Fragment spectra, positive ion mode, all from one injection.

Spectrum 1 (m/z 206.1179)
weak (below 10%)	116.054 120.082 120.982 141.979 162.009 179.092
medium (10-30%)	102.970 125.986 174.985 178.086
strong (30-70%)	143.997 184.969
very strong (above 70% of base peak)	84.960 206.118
Probably not a sample metabolite as such: calcium adduct ion, CaC6H20N3O2+. (p = 0.58). Eluted at 0.5 min.

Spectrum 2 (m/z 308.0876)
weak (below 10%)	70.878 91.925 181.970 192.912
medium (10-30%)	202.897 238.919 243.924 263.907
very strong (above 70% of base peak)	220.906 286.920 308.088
The ion is C16H15NNaO4+. Another ion of the same compound would help confirm this. Much of the strong signal is not assigned to this ion. Eluted at 4.1 min.

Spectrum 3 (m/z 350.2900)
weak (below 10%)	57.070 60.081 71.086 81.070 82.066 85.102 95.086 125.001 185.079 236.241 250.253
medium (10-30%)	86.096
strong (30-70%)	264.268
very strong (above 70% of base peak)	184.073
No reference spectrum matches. No formula scored well. Eluted at 5.4 min.

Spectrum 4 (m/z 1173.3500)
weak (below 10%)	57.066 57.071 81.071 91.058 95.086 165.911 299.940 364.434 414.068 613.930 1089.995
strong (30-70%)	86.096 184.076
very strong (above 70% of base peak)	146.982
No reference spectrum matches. No formula scored well. Eluted at 6.5 min.

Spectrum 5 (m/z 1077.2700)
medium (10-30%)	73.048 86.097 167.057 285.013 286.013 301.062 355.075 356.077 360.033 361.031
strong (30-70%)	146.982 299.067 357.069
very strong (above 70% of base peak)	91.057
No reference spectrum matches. No formula scored well. Eluted at 6.2 min.

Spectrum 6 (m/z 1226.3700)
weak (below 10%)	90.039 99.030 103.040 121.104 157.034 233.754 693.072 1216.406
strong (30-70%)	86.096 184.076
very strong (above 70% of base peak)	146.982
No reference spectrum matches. No formula scored well. Eluted at 6.4 min.

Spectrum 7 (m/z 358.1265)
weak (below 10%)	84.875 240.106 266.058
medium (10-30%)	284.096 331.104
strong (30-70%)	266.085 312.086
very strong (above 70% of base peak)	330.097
Ion C19H20NO6+, likely [M+H]+ of C19H19NO6; structure open. (p = 0.88). Eluted at 3.7 min.
Peak assignments: m/z 331.104 C17H17NO6+• | m/z 330.097 C17H16NO6+ (loss of C2H4) | m/z 312.086 C17H14NO5+ (loss of C2H6O)
Structure candidates for C19H19NO6 [M+H]+, most likely first: 10% CCOC(=O)c1cn2c(cc1=O)-c1cc3c(cc1CC2)OCC(O)CO3 | 90% none of these

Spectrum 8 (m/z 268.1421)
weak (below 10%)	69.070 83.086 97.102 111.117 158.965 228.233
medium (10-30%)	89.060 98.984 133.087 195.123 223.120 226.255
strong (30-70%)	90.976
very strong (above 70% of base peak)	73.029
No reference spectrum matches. No formula scored well. Mass differences fit CH3NO to 223.120. Eluted at 6.0 min.

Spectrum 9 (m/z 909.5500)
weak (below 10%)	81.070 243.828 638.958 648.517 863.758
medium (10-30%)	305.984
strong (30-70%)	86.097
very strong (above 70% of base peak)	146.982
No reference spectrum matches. No formula scored well. Eluted at 6.8 min.

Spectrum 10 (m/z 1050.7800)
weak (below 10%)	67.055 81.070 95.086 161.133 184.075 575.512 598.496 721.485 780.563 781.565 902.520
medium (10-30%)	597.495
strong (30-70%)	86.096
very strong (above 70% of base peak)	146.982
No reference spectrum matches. No formula scored well. Eluted at 5.2 min.

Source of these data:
Instrument: Q Exactive
Preparation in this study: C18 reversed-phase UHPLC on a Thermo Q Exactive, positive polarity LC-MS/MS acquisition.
Method: C18 RP-UHPLC, positive mode, Q Exactive
Run type: standard
Data set: ONR HumanStudy
Keywords: Sleep
